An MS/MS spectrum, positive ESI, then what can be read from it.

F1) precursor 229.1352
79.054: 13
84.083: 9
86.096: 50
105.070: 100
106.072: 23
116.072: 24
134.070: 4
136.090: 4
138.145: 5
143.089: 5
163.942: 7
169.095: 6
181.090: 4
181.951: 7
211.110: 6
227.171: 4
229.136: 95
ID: Best ion formula, uncertain: C14H17N2O+. A better scan would help confirm this. tR 1.1 min.

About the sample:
Study organism: Escherichia coli
Mass spectrometer: maXis 4G
Study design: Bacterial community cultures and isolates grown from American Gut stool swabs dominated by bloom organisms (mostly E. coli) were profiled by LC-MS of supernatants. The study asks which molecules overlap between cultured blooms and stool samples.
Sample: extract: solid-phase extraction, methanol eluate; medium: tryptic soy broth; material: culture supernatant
Project: AMG Bloom Attack
